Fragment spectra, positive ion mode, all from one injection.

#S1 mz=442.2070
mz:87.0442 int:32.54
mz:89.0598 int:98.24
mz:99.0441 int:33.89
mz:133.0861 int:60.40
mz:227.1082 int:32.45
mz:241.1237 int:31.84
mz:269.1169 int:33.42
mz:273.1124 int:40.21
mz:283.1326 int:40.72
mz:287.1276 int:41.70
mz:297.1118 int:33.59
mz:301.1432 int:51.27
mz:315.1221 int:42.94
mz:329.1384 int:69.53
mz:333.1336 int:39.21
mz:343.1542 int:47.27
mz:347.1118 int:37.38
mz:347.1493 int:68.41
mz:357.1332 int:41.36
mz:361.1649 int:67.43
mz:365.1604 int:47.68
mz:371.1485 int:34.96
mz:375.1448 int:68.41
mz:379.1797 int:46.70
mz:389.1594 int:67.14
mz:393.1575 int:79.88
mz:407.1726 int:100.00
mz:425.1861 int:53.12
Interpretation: Low-mass fragments fit 133.0861 C6H13O3+, 99.0441 C5H7O2+, 89.0598 C4H9O2+, 87.0442 C4H7O2+. Possible markers: 133.0861 (polyethylene glycol unit), 89.0598 (polyethylene glycol unit). RT 366 s.

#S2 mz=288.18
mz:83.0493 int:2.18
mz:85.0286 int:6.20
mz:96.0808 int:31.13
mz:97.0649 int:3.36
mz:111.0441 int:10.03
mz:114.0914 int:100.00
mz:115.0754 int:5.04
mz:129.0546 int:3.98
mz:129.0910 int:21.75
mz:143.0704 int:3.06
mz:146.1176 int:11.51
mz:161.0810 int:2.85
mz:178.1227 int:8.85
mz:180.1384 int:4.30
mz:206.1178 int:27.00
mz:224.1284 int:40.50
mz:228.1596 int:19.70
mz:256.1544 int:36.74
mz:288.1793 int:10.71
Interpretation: Low-mass fragments fit 146.1176 C7H16NO2+, 129.0910 C7H13O2+, 115.0754 C6H11O2+, 114.0914 C6H12NO+, 111.0441 C6H7O2+, 96.0808 C6H10N+, 85.0286 C4H5O2+. RT 366 s.

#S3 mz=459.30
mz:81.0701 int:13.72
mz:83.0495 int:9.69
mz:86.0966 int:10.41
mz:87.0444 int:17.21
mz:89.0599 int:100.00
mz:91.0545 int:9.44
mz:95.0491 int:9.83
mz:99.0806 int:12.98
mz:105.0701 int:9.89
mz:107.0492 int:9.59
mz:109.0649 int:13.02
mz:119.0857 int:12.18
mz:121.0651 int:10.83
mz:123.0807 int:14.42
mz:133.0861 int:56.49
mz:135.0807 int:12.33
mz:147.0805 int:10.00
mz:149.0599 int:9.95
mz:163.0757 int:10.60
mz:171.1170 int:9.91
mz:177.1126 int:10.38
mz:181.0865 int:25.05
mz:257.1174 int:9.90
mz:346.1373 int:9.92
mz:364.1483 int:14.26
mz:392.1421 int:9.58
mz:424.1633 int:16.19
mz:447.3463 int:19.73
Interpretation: Low-mass fragments fit 171.1170 C13H15+, 135.0807 C9H11O+, 133.0861 C6H13O3+, 123.0807 C8H11O+, 121.0651 C8H9O+, 119.0857 C9H11+, 109.0649 C7H9O+, 107.0492 C7H7O+, 105.0701 C8H9+, 99.0806 C6H11O+, 95.0491 C6H7O+, 91.0545 C7H7+, 89.0599 C4H9O2+, 87.0444 C4H7O2+, 86.0966 C5H12N+, 83.0495 C5H7O+, 81.0701 C6H9+. Possible markers: 133.0861 (polyethylene glycol unit), 89.0599 (polyethylene glycol unit). RT 369 s.

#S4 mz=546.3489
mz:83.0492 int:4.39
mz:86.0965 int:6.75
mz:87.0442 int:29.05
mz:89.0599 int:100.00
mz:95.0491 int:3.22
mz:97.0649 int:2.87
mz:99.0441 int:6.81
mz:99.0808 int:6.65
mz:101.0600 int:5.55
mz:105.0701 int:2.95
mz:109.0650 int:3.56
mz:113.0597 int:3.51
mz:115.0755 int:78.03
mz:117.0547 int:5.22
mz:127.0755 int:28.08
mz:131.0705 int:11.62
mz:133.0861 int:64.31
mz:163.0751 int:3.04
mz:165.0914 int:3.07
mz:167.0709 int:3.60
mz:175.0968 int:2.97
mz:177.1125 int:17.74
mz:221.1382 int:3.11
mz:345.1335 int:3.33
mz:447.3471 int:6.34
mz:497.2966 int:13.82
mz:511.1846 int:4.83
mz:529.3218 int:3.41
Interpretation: Low-mass fragments fit 133.0861 C6H13O3+, 131.0705 C6H11O3+, 127.0755 C7H11O2+, 117.0547 C5H9O3+, 115.0755 C6H11O2+, 101.0600 C5H9O2+, 99.0808 C6H11O+, 99.0441 C5H7O2+, 89.0599 C4H9O2+, 87.0442 C4H7O2+, 86.0965 C5H12N+. Possible markers: 133.0861 (polyethylene glycol unit), 89.0599 (polyethylene glycol unit). RT 370 s.

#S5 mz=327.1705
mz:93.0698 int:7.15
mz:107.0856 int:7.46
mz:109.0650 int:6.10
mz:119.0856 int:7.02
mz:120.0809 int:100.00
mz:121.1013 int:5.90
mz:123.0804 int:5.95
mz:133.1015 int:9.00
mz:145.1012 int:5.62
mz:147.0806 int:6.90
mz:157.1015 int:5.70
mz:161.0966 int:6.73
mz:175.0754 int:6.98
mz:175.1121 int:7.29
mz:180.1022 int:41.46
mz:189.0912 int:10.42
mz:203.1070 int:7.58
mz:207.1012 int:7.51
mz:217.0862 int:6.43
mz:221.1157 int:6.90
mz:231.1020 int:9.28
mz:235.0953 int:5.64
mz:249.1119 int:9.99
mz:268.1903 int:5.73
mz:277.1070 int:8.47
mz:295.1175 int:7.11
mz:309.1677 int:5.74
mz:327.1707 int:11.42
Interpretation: Low-mass fragments fit 157.1015 C12H13+, 145.1012 C11H13+, 133.1015 C10H13+, 123.0804 C8H11O+, 121.1013 C9H13+, 120.0809 C8H10N+, 119.0856 C9H11+, 109.0650 C7H9O+, 107.0856 C8H11+, 93.0698 C7H9+. Possible markers: 120.0809 (phenylalanine immonium). RT 370 s.

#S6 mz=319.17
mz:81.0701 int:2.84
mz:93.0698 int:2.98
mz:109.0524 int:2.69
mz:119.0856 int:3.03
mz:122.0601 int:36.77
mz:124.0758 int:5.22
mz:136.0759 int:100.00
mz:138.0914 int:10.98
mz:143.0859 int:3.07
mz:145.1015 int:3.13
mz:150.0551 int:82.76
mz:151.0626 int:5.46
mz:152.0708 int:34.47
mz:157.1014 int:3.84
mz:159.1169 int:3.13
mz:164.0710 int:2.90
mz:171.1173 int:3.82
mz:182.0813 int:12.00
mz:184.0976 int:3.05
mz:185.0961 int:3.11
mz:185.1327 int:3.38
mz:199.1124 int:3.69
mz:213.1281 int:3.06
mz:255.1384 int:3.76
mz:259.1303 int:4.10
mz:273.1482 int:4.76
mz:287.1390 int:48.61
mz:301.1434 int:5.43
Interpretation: Low-mass fragments fit 138.0914 C8H12NO+, 124.0758 C7H10NO+. RT 371 s.

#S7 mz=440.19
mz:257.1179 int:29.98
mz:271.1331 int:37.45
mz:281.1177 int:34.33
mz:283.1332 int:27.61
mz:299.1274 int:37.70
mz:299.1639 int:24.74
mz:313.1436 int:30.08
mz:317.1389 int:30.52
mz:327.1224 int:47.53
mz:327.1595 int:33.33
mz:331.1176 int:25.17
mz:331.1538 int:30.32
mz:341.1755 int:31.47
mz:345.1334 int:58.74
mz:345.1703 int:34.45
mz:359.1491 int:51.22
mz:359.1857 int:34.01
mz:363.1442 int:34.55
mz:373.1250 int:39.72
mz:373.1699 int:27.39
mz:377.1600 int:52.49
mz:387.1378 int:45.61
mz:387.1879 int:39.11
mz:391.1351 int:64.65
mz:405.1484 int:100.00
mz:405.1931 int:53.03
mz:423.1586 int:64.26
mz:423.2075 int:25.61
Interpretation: Unknown. RT 371 s.

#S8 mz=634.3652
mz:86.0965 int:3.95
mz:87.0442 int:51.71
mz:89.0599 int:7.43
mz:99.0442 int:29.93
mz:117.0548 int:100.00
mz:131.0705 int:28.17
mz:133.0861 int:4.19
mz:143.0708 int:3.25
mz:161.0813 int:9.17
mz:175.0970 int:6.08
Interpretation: Low-mass fragments fit 161.0813 C7H13O4+, 131.0705 C6H11O3+, 117.0548 C5H9O3+, 99.0442 C5H7O2+, 89.0599 C4H9O2+, 87.0442 C4H7O2+. RT 372 s.

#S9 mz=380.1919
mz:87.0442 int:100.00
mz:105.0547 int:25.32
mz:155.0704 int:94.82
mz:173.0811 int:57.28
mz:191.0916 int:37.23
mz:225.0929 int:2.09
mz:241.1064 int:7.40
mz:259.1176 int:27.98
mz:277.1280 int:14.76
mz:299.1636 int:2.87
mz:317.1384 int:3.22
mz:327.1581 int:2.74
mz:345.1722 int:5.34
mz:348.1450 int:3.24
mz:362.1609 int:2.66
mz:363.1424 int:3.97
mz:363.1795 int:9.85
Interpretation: Low-mass fragments fit 173.0811 C8H13O4+, 155.0704 C8H11O3+, 105.0547 C4H9O3+, 87.0442 C4H7O2+. RT 372 s.

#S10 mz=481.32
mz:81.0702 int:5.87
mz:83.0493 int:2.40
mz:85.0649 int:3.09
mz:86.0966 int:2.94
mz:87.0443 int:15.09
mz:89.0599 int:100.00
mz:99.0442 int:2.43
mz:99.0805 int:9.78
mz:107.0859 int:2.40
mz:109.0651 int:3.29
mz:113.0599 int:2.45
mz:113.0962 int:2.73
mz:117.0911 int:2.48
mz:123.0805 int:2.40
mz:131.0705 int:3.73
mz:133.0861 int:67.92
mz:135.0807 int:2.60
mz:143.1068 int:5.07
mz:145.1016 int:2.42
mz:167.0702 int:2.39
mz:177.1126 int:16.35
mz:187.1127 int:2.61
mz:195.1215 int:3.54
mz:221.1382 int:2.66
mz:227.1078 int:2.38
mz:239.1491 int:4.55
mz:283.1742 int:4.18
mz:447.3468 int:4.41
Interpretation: Low-mass fragments fit 143.1068 C8H15O2+, 133.0861 C6H13O3+, 99.0805 C6H11O+, 89.0599 C4H9O2+, 87.0443 C4H7O2+, 81.0702 C6H9+. Possible markers: 133.0861 (polyethylene glycol unit), 89.0599 (polyethylene glycol unit). RT 372 s.

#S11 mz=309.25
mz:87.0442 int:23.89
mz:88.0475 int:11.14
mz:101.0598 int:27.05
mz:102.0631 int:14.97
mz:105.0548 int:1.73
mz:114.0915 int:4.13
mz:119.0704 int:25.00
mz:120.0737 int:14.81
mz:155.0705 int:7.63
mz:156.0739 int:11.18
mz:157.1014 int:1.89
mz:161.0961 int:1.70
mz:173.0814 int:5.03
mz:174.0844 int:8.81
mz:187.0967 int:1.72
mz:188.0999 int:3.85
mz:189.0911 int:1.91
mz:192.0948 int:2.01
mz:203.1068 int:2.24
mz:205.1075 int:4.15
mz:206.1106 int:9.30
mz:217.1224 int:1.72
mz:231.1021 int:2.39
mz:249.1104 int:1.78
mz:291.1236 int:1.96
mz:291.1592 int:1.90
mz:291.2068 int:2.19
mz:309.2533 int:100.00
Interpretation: Low-mass fragments fit 114.0915 C6H12NO+, 105.0548 C4H9O3+, 101.0598 C5H9O2+, 87.0442 C4H7O2+. RT 373 s.

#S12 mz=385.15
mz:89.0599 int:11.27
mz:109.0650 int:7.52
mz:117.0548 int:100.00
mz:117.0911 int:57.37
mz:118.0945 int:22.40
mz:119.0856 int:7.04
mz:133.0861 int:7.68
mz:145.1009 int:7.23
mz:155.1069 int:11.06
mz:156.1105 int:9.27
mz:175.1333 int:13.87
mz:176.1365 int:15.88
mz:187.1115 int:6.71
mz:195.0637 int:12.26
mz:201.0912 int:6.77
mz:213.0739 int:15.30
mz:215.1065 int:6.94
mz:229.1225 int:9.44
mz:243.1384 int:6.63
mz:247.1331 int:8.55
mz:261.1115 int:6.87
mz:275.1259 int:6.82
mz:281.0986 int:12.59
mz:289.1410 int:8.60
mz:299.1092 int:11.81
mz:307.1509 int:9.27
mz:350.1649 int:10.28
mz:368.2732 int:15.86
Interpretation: Low-mass fragments fit 155.1069 C9H15O2+, 145.1009 C11H13+, 133.0861 C6H13O3+, 119.0856 C9H11+, 117.0911 C6H13O2+, 117.0548 C5H9O3+, 109.0650 C7H9O+, 89.0599 C4H9O2+. RT 373 s.

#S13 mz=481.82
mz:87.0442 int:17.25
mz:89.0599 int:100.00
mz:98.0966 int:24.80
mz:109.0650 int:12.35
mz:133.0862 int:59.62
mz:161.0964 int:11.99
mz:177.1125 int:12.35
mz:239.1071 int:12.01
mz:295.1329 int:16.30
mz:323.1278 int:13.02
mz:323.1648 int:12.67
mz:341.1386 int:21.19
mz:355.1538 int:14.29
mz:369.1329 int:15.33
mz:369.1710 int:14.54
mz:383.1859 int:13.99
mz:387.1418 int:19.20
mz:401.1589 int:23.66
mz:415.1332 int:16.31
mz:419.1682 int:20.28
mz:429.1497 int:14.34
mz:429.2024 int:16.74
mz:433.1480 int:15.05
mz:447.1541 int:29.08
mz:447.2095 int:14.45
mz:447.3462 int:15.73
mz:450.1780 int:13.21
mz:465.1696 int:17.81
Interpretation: Low-mass fragments fit 133.0862 C6H13O3+, 109.0650 C7H9O+, 98.0966 C6H12N+, 89.0599 C4H9O2+, 87.0442 C4H7O2+. Possible markers: 133.0862 (polyethylene glycol unit), 89.0599 (polyethylene glycol unit). RT 373 s.

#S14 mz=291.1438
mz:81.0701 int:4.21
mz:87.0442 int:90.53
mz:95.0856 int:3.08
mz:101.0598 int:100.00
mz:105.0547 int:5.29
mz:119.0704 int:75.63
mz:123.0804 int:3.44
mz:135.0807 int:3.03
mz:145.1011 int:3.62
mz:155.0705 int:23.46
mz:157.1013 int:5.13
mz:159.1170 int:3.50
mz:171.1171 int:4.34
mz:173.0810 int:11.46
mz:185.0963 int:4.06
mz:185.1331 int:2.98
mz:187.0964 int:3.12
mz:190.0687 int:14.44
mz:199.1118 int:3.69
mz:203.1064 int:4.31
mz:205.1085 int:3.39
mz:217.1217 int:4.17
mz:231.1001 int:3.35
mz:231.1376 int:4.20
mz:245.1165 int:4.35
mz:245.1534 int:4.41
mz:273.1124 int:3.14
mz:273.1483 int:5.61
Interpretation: Low-mass fragments fit 173.0810 C8H13O4+, 155.0705 C8H11O3+, 119.0704 C5H11O3+, 105.0547 C4H9O3+, 101.0598 C5H9O2+, 87.0442 C4H7O2+. RT 374 s.

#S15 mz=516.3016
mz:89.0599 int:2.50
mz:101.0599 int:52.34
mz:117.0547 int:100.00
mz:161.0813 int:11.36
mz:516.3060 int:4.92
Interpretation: Low-mass fragments fit 161.0813 C7H13O4+, 117.0547 C5H9O3+, 101.0599 C5H9O2+. RT 376 s.

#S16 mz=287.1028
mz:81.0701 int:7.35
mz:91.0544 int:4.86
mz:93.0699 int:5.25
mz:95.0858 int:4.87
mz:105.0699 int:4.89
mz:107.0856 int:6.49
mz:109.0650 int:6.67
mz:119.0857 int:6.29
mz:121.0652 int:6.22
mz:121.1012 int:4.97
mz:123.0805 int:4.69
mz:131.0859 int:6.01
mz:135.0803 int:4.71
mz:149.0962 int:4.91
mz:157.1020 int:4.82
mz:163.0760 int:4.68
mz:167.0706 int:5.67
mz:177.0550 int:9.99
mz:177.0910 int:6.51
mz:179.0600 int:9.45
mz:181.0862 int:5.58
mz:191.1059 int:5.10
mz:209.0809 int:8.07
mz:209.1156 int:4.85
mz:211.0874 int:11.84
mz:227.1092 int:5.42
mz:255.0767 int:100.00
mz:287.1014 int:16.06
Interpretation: Low-mass fragments fit 167.0706 C9H11O3+, 131.0859 C10H11+, 121.0652 C8H9O+, 119.0857 C9H11+, 109.0650 C7H9O+, 107.0856 C8H11+, 93.0699 C7H9+, 81.0701 C6H9+. RT 377 s.

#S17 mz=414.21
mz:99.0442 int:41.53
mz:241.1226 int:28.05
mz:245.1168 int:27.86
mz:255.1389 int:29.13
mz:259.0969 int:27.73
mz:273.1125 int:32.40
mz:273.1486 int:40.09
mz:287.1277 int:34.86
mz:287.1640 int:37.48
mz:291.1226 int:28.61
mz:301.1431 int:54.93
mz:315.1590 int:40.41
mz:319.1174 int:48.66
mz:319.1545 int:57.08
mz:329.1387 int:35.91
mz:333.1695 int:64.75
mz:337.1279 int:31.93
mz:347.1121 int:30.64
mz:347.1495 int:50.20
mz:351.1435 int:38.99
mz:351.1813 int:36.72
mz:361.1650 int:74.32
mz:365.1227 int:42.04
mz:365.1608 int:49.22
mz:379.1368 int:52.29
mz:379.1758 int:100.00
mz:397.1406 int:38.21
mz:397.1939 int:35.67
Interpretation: Low-mass fragments fit 99.0442 C5H7O2+. RT 378 s.

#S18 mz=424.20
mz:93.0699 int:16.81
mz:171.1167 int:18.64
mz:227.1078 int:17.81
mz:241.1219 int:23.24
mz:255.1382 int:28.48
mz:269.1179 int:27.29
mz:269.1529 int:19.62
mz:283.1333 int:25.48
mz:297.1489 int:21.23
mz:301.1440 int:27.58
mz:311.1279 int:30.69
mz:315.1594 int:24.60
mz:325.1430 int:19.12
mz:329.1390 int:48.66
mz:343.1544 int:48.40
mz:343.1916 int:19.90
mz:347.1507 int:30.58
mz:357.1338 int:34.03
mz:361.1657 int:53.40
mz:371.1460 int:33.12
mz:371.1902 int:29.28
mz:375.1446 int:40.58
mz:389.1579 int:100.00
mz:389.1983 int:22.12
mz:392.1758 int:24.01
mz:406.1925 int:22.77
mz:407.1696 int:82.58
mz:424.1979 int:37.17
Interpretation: Low-mass fragments fit 171.1167 C13H15+, 93.0699 C7H9+. RT 380 s.

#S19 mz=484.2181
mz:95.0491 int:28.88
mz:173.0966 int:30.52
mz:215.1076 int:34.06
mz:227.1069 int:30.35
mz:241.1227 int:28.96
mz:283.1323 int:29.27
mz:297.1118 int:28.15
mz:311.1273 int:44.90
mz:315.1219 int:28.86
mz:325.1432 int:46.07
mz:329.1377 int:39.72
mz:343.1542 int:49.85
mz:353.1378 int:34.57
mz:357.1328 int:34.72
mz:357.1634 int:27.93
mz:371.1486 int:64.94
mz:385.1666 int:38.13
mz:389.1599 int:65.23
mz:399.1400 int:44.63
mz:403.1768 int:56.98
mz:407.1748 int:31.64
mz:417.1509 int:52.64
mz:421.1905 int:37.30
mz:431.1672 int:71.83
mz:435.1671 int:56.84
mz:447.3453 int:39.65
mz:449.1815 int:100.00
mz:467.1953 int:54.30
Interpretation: Low-mass fragments fit 95.0491 C6H7O+. RT 381 s.

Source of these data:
Source given for the study: environmental samples
Instrument: Q Exactive
Sample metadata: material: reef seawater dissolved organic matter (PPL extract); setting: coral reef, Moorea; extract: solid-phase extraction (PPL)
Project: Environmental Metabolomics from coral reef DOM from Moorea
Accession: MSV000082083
